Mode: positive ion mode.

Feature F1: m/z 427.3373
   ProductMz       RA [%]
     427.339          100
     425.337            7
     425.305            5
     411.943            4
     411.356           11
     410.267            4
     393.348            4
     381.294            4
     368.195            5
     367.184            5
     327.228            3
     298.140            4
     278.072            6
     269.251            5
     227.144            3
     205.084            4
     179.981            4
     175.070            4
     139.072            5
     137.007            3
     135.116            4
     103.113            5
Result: Precursor loses H2S to 393.348, C2H6O to 381.294. No confident formula. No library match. It comes off at 5.2 min.

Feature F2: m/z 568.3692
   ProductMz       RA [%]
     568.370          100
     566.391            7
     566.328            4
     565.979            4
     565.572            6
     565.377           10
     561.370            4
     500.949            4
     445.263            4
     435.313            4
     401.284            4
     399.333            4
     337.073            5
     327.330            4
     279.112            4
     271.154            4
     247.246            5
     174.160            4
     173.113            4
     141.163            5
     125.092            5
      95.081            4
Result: Fragments with one fitting formula: 174.160 C8H20N3O+, 141.163 C10H21+. No confident formula. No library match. It comes off at 5.4 min.

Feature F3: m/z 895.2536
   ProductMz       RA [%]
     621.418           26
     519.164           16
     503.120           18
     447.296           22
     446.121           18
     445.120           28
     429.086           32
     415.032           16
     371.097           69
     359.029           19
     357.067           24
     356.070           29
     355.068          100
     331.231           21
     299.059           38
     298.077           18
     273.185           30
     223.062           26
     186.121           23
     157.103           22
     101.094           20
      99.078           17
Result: Reads as siloxane background ion. This scan alone may not settle the call. (p = 0.93). It comes off at 6.8 min.

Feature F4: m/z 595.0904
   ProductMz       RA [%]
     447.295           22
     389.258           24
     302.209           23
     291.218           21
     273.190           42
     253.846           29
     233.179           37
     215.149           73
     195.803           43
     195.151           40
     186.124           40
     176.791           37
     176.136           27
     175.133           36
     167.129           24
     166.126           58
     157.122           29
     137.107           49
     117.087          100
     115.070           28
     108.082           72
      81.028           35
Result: Fragments with one fitting formula: 137.107 C8H13N2+, 108.082 C7H10N+. No confident formula. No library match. It comes off at 6.9 min.

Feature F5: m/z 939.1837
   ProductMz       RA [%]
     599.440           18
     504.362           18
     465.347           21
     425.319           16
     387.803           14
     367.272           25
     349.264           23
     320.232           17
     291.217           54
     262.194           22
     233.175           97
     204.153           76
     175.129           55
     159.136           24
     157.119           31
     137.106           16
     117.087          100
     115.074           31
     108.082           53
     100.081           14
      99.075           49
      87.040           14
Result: Fragments with one fitting formula: 108.082 C7H10N+. No confident formula. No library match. It comes off at 7.4 min.

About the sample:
Species: Homo sapiens
Instrument: maXis
Study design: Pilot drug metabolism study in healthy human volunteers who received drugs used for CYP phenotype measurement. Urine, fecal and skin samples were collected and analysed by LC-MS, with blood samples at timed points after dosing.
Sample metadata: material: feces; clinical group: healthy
Study: DrugMetabolism
Keywords: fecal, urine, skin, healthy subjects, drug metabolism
